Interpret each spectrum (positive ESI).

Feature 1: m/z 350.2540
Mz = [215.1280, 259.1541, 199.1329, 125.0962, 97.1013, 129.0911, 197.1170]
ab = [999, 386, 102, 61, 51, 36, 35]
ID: Composition C17H36NO6+; not identified further. Some main peaks are unassigned, so the spectrum may be mixed. Retention 572 s.

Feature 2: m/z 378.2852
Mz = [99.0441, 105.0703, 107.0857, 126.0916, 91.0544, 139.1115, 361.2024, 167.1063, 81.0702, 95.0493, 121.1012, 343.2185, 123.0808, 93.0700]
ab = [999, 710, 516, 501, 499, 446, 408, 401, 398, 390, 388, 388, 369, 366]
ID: Tentative composition C19H40NO6+. Another ion of the same compound would help confirm this. Retention 573 s.
Peaks: 81.0702 = C6H9+; 91.0544 = C7H7+; 93.0700 = C7H9+; 95.0493 = C6H7O+; 99.0441 = C5H7O2+; 105.0703 = C8H9+; 107.0857 = C8H11+; 121.1012 = C9H13+; 123.0808 = C8H11O+; 126.0916 = C7H12NO+; 139.1115 = C9H15O+; 167.1063 = C10H15O2+

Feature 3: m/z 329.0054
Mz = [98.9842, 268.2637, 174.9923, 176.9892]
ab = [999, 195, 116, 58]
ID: Tentative composition C9H19Cl3O4P+. The selected precursor is its M+2 isotope peak. Retention 573 s.

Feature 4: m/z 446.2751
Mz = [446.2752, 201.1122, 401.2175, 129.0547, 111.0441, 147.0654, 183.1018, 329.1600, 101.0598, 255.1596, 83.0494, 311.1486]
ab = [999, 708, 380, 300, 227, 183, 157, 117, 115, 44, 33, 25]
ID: Tentative composition C22H40NO8+. Retention 576 s.
Peaks: 83.0494 = C5H7O+; 101.0598 = C5H9O2+; 111.0441 = C6H7O2+; 129.0547 = C6H9O3+; 147.0654 = C6H11O4+; 183.1018 = C10H15O3+; 201.1122 = C10H17O4+; 255.1596 = C14H23O4+; 329.1600 = C16H25O7+; 401.2175 = C20H33O8+; 446.2752 = precursor

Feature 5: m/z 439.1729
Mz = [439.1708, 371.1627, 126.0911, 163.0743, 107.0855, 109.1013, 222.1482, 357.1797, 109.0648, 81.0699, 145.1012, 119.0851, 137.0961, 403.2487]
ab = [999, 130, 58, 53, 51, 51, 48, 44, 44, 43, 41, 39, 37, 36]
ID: Composition C20H32KO8+; not identified further. Another ion of the same compound would help confirm this. Retention 577 s.

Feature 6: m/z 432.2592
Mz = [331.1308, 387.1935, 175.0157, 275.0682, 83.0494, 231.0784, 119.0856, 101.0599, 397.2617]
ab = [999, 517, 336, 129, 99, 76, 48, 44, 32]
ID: Tentative composition C21H38NO8+. The call may need more than this one scan. Some main peaks are unassigned, so the spectrum may be mixed. Retention 578 s.

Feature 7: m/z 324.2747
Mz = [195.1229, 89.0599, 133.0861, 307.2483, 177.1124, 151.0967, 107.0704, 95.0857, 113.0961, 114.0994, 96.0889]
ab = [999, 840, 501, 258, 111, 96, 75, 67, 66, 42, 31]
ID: [M+NH4]+ of C16H34O5, probably CCCCCCCCOCCOCCOCCOCCO. Class: Organooxygen compounds. Retention 578 s.
Peaks: 89.0599 = C4H9O2+ (piece *CCOCCO); 95.0857 = C7H11+; 107.0704 = C4H11O3+ (piece *OCCOCCO); 113.0961 = C7H13O+; 133.0861 = C6H13O3+ (piece *CCOCCOCCO); 151.0967 = C6H15O4+ (piece *OCCOCCOCCO); 177.1124 = C8H17O4+ (piece *CCOCCOCCOCCO); 195.1229 = C8H19O5+ (piece *OCCOCCOCCOCCO); 307.2483 = C16H35O5+
Possible structures for C16H34O5 [M+NH4]+ (probability): CCCCCCCCOCCOCCOCCOCCO: 72%; not listed: 28%

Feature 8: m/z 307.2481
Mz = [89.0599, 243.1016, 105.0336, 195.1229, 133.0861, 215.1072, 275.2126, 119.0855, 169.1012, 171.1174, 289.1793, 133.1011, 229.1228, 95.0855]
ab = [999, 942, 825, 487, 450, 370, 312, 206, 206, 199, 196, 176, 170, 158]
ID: C16H35O5+; most likely C16H34O5 as [M+H]+. No structure assigned. Retention 579 s.

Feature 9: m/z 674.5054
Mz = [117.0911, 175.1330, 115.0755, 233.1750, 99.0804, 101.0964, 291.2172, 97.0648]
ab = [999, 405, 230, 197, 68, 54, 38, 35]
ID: [M+NH4]+ of C33H68O12, probably PPG (11), CC(O)COC(C)COC(C)COC(C)COC(C)COC(C)COC(C)COC(C)COC(C)COC(C)COC(C)CO. Retention 579 s.
Peaks: 99.0804 = C6H11O+; 101.0964 = C6H13O+; 115.0755 = C6H11O2+; 117.0911 = C6H13O2+; 175.1330 = C9H19O3+; 233.1750 = C12H25O4+
Possible structures for C33H68O12 [M+NH4]+ (probability): PPG (11), CC(O)COC(C)COC(C)COC(C)COC(C)COC(C)COC(C)COC(C)COC(C)COC(C)COC(C)CO: 71%; not listed: 29%

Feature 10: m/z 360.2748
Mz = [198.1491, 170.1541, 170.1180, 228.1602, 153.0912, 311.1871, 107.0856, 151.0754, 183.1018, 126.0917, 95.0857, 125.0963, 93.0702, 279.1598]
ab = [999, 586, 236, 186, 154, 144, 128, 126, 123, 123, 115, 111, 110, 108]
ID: Tentative composition C19H38NO5+. A better scan would help confirm this. Retention 580 s.
Peaks: 93.0702 = C7H9+; 95.0857 = C7H11+; 107.0856 = C8H11+; 125.0963 = C8H13O+; 126.0917 = C7H12NO+; 151.0754 = C9H11O2+; 153.0912 = C9H13O2+; 170.1180 = C9H16NO2+; 170.1541 = C10H20NO+; 183.1018 = C10H15O3+; 198.1491 = C11H20NO2+; 228.1602 = C12H22NO3+

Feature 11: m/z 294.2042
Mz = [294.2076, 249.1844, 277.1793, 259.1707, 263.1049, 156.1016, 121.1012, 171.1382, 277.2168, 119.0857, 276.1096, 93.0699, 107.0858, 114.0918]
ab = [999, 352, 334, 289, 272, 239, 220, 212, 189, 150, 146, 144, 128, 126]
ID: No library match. No confident formula. By mass alone: 171.1382 C10H19O2+, 156.1016 C8H14NO2+, 114.0918 C6H12NO+, 93.0699 C7H9+. Retention 583 s.

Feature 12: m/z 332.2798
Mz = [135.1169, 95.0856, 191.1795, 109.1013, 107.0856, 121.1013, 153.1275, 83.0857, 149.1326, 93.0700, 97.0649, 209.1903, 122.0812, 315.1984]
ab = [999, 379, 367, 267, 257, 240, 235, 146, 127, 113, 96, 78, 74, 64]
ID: C18H38NO4+; most likely C18H34O4 as [M+NH4]+. No structure assigned. Retention 583 s.
Peaks: 83.0857 = C6H11+; 93.0700 = C7H9+; 95.0856 = C7H11+; 97.0649 = C6H9O+; 107.0856 = C8H11+; 109.1013 = C8H13+; 121.1013 = C9H13+; 135.1169 = C10H15+; 149.1326 = C11H17+; 153.1275 = C10H17O+
Possible structures for C18H34O4 [M+NH4]+ (probability): CC(C)CC(C)(C#CC(C)(CC(C)C)OCCO)OCCO: 29%; not listed: 71%

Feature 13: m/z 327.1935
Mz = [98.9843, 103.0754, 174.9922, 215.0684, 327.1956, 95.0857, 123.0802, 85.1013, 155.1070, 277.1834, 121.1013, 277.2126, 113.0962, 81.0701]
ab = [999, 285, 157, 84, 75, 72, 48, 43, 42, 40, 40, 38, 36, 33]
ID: Tentative composition C14H32O6P+. Retention 583 s.
Peaks: 85.1013 = C6H13+; 95.0857 = C7H11+; 98.9843 = H4O4P+; 103.0754 = C5H11O2+; 123.0802 = C8H11O+; 155.1070 = C9H15O2+; 215.0684 = C6H16O6P+; 327.1956 = precursor

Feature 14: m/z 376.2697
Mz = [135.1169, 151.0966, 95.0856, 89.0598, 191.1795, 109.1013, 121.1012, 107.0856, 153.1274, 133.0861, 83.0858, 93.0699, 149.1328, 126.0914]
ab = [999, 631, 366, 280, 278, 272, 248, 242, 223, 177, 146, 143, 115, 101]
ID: C19H38NO6+; most likely C19H34O6 as [M+NH4]+. No structure assigned. Retention 586 s.
Peaks: 83.0858 = C6H11+; 89.0598 = C4H9O2+; 93.0699 = C7H9+; 95.0856 = C7H11+; 107.0856 = C8H11+; 109.1013 = C8H13+; 121.1012 = C9H13+; 133.0861 = C6H13O3+; 135.1169 = C10H15+; 149.1328 = C11H17+; 151.0966 = C6H15O4+; 153.1274 = C10H17O+; 191.1795 = C14H23+

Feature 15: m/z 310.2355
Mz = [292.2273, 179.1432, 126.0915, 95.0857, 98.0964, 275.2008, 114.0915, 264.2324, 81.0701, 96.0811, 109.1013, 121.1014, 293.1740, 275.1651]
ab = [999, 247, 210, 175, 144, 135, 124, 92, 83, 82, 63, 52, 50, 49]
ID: Composition C16H33NNaO3+; not identified further. Another ion of the same compound would help confirm this. Retention 587 s.

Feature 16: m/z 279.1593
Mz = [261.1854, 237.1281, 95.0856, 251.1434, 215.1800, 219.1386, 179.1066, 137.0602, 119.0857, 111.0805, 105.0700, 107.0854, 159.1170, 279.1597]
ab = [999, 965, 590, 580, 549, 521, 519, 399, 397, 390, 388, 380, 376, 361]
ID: C16H23O4+; most likely C16H22O4 as [M+H]+. No structure assigned. Retention 588 s.
Peaks: 95.0856 = C7H11+; 105.0700 = C8H9+; 107.0854 = C8H11+; 111.0805 = C7H11O+; 119.0857 = C9H11+; 137.0602 = C8H9O2+; 159.1170 = C12H15+; 179.1066 = C11H15O2+; 219.1386 = C14H19O2+; 279.1597 = precursor

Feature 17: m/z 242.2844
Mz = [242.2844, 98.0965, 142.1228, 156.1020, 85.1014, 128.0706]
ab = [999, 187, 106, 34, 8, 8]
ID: Composition C16H36N+; not identified further. Retention 588 s.

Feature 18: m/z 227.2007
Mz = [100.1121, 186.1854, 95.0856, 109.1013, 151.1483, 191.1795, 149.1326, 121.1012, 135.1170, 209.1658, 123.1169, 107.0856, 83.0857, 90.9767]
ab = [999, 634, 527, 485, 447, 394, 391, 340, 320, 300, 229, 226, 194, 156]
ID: C14H27O2+; most likely C14H26O2 as [M+H]+. No structure assigned. Retention 589 s.
Peaks: 83.0857 = C6H11+; 95.0856 = C7H11+; 107.0856 = C8H11+; 109.1013 = C8H13+; 121.1012 = C9H13+; 123.1169 = C9H15+; 149.1326 = C11H17+; 151.1483 = C11H19+; 191.1795 = C14H23+

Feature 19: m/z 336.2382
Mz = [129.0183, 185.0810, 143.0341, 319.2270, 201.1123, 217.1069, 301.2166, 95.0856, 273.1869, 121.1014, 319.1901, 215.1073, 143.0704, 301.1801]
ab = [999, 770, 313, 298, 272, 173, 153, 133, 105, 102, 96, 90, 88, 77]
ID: Composition C16H34NO6+; not identified further. A better scan would help confirm this. Some main peaks are unassigned, so the spectrum may be mixed. Retention 591 s.

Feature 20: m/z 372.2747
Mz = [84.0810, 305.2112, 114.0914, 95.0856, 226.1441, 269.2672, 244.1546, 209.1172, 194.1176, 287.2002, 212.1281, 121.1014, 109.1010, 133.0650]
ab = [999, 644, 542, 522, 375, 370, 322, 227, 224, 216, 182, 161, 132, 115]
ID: Tentative composition C20H38NO5+. Retention 591 s.
Peaks: 84.0810 = C5H10N+; 95.0856 = C7H11+; 109.1010 = C8H13+; 114.0914 = C6H12NO+; 121.1014 = C9H13+; 133.0650 = C9H9O+; 194.1176 = C11H16NO2+; 212.1281 = C11H18NO3+; 226.1441 = C12H20NO3+; 244.1546 = C12H22NO4+; 287.2002 = C19H27O2+; 305.2112 = C19H29O3+

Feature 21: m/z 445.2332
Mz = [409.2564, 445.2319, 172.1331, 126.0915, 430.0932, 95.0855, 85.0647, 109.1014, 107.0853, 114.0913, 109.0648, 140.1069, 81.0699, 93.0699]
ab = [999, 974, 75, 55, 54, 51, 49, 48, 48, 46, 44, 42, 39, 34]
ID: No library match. No confident formula. Losses from the precursor: HCl to 409.2564. By mass alone: 172.1331 C9H18NO2+, 126.0915 C7H12NO+, 95.0855 C7H11+. Retention 592 s.

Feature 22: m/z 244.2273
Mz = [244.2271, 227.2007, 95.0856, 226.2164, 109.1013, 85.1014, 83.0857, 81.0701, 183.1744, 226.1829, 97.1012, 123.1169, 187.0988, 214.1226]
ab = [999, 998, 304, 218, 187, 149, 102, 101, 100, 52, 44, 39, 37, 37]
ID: Tentatively N-lauroylethanolamine, CCCCCCCCCCCC(=O)NCCO or a related isomer (C14H29NO2, [M+H]+). Class: Organonitrogen compounds. Retention 594 s.
Peaks: 81.0701 = C6H9+; 83.0857 = C6H11+; 85.1014 = C6H13+; 95.0856 = C7H11+; 97.1012 = C7H13+; 109.1013 = C8H13+; 183.1744 = C12H23O+; 226.2164 = C14H28NO+; 227.2007 = C14H27O2+; 244.2271 = precursor
Possible structures for C14H29NO2 [M+H]+ (probability): N-lauroylethanolamine, CCCCCCCCCCCC(=O)NCCO: 51%; N-(3-hydroxypropyl)undecanamide, CCCCCCCCCCC(=O)NCCCO: 11%; 2-aminoethyl dodecanoate, CCCCCCCCCCCC(=O)OCCN: 5%; not listed: 33%

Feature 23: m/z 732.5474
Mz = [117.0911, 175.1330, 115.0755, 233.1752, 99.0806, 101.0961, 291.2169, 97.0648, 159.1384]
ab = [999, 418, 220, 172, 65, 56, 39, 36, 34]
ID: [M+NH4]+ of C36H74O13, probably PPG (12), CC(O)COC(C)COC(C)COC(C)COC(C)COC(C)COC(C)COC(C)COC(C)COC(C)COC(C)COC(C)CO. Retention 595 s.
Peaks: 99.0806 = C6H11O+; 101.0961 = C6H13O+; 115.0755 = C6H11O2+; 117.0911 = C6H13O2+; 175.1330 = C9H19O3+; 233.1752 = C12H25O4+
Possible structures for C36H74O13 [M+NH4]+ (probability): PPG (12), CC(O)COC(C)COC(C)COC(C)COC(C)COC(C)COC(C)COC(C)COC(C)COC(C)COC(C)COC(C)CO: 89%; not listed: 11%

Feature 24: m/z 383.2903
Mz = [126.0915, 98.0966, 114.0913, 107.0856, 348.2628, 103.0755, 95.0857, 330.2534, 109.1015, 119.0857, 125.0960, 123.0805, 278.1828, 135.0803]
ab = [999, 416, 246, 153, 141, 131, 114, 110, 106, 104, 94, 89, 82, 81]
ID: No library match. Ranked ion formulas (unconfirmed): C21H39N2O4+, score 0.61. If right, neutral C21H38N2O4, [M+H]+. If C21H39N2O4+: fragment formulas: 135.0803 C9H11O+, 126.0915 C7H12NO+, 125.0960 C8H13O+, 123.0805 C8H11O+, 119.0857 C9H11+, 114.0913 C6H12NO+, 109.1015 C8H13+, 107.0856 C8H11+, 103.0755 C5H11O2+, 98.0966 C6H12N+, 95.0857 C7H11+. Retention 596 s.

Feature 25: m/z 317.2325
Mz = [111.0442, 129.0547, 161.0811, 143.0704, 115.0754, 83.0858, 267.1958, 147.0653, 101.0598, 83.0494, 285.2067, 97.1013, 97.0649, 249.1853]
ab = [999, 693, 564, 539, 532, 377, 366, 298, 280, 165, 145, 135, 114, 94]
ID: Tentatively 7-(10-hydroxydecoxy)-7-oxoheptanoic acid, O=C(O)CCCCCC(=O)OCCCCCCCCCCO or a related isomer (C17H32O5, [M+H]+). Retention 597 s.
Peaks: 83.0494 = C5H7O+; 83.0858 = C6H11+; 97.0649 = C6H9O+; 97.1013 = C7H13+; 101.0598 = C5H9O2+; 111.0442 = C6H7O2+; 115.0754 = C6H11O2+; 129.0547 = C6H9O3+; 143.0704 = C7H11O3+; 147.0653 = C6H11O4+; 161.0811 = C7H13O4+; 249.1853 = C16H25O2+; 267.1958 = C16H27O3+; 285.2067 = C16H29O4+
Possible structures for C17H32O5 [M+H]+ (probability): 7-(10-hydroxydecoxy)-7-oxoheptanoic acid, O=C(O)CCCCCC(=O)OCCCCCCCCCCO: 21%; not listed: 79%

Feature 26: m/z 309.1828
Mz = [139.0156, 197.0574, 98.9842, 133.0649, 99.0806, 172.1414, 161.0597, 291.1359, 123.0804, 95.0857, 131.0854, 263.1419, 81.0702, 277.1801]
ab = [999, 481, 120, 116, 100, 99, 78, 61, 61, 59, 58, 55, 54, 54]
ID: Tentative composition C14H30O5P+. Retention 598 s.
Peaks: 81.0702 = C6H9+; 95.0857 = C7H11+; 98.9842 = H4O4P+; 99.0806 = C6H11O+; 123.0804 = C8H11O+; 131.0854 = C10H11+; 133.0649 = C9H9O+; 139.0156 = C3H8O4P+; 197.0574 = C6H14O5P+; 263.1419 = C12H24O4P+

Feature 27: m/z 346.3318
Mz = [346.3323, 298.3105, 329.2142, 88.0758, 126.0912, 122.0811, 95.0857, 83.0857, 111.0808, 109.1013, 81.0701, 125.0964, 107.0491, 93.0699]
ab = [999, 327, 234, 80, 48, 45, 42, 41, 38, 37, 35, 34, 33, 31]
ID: Tentative composition C20H44NO3+. Retention 598 s.
Peaks: 81.0701 = C6H9+; 83.0857 = C6H11+; 88.0758 = C4H10NO+; 93.0699 = C7H9+; 95.0857 = C7H11+; 109.1013 = C8H13+; 111.0808 = C7H11O+; 122.0811 = C4H12NO3+; 125.0964 = C8H13O+; 126.0912 = C7H12NO+; 298.3105 = C19H40NO+; 346.3323 = precursor

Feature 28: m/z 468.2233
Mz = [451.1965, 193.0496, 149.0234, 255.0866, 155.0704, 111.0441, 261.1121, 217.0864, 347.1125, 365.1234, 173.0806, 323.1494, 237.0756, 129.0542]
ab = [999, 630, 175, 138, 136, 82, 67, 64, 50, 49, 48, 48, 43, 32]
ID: C23H34NO9+; most likely C23H30O9 as [M+NH4]+. No structure assigned. Class: Carboxylic acids and derivatives. Retention 599 s.
Peaks: 111.0441 = C6H7O2+; 149.0234 = C8H5O3+; 155.0704 = C8H11O3+; 173.0806 = C8H13O4+; 193.0496 = C10H9O4+; 217.0864 = C13H13O3+; 237.0756 = C12H13O5+; 255.0866 = C12H15O6+; 261.1121 = C15H17O4+; 323.1494 = C17H23O6+; 365.1234 = C18H21O8+; 451.1965 = C23H31O9+

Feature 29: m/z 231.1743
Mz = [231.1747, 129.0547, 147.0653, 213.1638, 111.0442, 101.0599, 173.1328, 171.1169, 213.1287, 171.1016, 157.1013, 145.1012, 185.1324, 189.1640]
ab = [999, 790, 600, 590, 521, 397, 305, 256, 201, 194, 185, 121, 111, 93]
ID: Tentative composition C16H23O+. Retention 601 s.

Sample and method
Source given for the study: environmental samples
Mass spectrometer: Q Exactive
Sample: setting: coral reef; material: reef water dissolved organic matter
Data set: Moorea2021 Diel PearlJam Recharge
Tags: Coral reefs, DOM
